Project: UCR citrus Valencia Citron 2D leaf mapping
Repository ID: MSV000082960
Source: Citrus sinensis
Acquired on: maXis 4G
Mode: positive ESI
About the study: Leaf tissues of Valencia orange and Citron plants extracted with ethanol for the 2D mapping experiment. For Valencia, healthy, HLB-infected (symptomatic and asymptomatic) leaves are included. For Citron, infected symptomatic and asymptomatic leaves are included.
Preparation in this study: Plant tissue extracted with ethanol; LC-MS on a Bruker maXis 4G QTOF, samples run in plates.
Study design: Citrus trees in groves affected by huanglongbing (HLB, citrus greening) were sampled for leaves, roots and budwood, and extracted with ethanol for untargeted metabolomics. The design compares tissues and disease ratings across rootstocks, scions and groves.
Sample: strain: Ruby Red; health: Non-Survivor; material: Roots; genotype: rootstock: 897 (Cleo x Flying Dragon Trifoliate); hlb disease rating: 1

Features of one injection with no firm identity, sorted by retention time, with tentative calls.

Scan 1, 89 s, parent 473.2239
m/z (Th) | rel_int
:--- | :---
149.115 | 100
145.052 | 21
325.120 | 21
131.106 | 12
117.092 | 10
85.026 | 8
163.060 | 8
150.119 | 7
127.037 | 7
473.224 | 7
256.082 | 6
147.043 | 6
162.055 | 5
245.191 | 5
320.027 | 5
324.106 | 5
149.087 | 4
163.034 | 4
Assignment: Neutral losses: C12H20O10 to 149.115. Fragments with one fitting formula: 117.092 C6H13O2+. No formula scored well. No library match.

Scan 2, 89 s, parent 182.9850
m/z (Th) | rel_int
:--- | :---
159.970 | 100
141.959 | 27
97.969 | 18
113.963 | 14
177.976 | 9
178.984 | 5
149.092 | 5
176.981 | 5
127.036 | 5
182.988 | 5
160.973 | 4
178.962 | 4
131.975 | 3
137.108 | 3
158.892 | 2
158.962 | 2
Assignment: Reads as inorganic or metal-containing ion. Estimated probability 0.80.

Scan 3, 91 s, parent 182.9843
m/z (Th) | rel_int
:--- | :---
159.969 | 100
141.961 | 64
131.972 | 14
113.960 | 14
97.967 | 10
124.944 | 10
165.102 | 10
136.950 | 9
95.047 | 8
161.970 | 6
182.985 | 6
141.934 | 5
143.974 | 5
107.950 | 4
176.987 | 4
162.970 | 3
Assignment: Reads as inorganic or metal-containing ion. Estimated probability 0.80.

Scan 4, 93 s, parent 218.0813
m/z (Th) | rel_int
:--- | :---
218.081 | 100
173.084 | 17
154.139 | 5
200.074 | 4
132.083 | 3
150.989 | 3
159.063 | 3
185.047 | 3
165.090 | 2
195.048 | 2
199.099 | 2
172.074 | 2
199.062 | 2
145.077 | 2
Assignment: Ion C12H12NO3+, likely [M+H]+ of C12H11NO3; structure open.

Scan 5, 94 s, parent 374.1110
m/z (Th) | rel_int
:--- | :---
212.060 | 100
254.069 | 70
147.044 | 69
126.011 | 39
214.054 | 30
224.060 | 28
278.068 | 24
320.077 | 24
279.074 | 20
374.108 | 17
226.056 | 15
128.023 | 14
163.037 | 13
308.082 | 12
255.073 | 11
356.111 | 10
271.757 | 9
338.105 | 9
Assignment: Neutral losses: 3 H2O to 320.077, C6H10O5 to 212.060. Tentative formulas, best first: C14H21N3O7P+, score 0.11. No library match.

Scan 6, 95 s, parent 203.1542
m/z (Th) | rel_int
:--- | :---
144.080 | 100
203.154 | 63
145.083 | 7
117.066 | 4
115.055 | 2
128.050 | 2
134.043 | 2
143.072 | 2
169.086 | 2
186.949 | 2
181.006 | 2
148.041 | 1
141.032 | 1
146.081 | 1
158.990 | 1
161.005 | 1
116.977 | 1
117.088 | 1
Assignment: Ion C13H19N2+, likely [M+H]+ of C13H18N2; structure open. Likely class: Indoles and derivatives. A better scan would help confirm this. Estimated probability 0.83.
Peaks: 144.080 C10H10N+ loss of C3H9N; 203.154 precursor

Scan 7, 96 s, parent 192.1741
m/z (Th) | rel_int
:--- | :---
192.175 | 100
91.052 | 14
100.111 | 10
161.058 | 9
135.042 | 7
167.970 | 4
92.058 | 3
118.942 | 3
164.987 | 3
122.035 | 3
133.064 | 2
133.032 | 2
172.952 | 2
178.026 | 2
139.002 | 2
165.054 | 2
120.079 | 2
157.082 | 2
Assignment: Ion formula probably C13H22N+.

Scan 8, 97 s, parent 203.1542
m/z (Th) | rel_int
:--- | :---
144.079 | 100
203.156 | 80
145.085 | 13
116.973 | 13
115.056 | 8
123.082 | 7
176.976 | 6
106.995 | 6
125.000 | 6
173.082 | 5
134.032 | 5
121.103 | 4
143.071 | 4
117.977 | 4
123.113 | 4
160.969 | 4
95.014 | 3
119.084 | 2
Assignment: Ion formula probably C13H19N2+. A better scan would help confirm this. Estimated probability 0.85.
Peaks: 144.079 C10H10N+ loss of C3H9N; 203.156 precursor
Chance of each structure for C13H18N2 [M+H]+: N-Isopropyltryptamine, CC(C)NCCc1c[nH]c2ccccc12: 0.04; N-[1-(1H-indol-3-yl)ethyl]propan-2-amine, CC(C)NC(C)c1c[nH]c2ccccc12: 0.03; Methylethyltryptamine, CCN(C)CCc1c[nH]c2ccccc12: 0.03; other: 0.90

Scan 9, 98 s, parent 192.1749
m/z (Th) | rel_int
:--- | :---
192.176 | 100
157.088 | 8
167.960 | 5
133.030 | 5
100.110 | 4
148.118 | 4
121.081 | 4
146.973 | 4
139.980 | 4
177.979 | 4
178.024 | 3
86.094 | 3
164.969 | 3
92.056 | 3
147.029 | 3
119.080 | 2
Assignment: Ion formula probably C13H22N+. A better scan would help confirm this.

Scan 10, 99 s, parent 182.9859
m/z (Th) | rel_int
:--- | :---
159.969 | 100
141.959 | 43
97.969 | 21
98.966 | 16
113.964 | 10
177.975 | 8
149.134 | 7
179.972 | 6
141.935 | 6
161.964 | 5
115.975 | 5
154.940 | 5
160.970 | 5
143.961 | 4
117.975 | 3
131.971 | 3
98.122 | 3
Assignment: Reads as inorganic or metal-containing ion. Estimated probability 0.80.

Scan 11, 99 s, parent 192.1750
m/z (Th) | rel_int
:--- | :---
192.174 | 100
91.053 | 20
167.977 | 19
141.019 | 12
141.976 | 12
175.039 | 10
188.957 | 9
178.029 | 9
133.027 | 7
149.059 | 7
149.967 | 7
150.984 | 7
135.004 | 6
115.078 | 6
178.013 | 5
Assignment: Ion formula probably C13H22N+. A better scan would help confirm this.

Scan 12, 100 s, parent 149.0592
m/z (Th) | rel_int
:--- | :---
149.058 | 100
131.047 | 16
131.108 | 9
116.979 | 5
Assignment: Ion C9H9O2+, likely [M+H]+ of C9H8O2; structure open. Estimated probability 0.83.
Peaks: 131.047 C9H7O+ loss of H2O; 149.058 precursor
Chance of each structure for C9H8O2 [M+H]+: Cinnamic acid, O=C(O)C=Cc1ccccc1: 0.37; other: 0.63

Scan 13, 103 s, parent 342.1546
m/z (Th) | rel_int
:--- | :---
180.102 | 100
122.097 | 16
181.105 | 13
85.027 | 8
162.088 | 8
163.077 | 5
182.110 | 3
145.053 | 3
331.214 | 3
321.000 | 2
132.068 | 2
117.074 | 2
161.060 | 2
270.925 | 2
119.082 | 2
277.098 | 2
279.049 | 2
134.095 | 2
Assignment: Ion C16H24NO7+, likely [M+H]+ of C16H23NO7; structure open. Estimated probability 0.81.
Peaks: 85.027 C4H5O2+; 122.097 C8H12N+; 180.102 C10H14NO2+ loss of C6H10O5

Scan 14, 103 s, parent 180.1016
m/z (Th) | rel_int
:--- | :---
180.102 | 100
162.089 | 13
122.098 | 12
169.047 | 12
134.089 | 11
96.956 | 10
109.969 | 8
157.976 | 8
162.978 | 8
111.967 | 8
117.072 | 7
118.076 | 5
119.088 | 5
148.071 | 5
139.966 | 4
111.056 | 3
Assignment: Ion formula probably C10H14NO2+.

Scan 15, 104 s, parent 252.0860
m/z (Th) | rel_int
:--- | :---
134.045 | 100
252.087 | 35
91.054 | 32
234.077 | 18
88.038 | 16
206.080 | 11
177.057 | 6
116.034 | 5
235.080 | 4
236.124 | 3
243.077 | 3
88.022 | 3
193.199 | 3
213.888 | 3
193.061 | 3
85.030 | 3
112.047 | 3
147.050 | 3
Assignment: Likely Phenylacetylaspartic acid, O=C(O)CC(NC(=O)Cc1ccccc1)C(=O)O (C12H13NO5, [M+H]+). Likely class: Carboxylic acids and derivatives. Estimated probability 0.90.
Peaks: 88.038 C3H6NO2+ loss of C9H8O3; 91.054 C7H7+ benzyl/tropylium; 116.034 C4H6NO3+ loss of C8H8O2; 134.045 C4H8NO4+ from *NC(CC(=O)O)C(=O)O; 206.080 C11H12NO3+ loss of CH2O2; 234.077 C12H12NO4+ loss of H2O; 252.087 precursor
Chance of each structure for C12H13NO5 [M+H]+: Phenylacetylaspartic acid, O=C(O)CC(NC(=O)Cc1ccccc1)C(=O)O: 0.90; other: 0.10
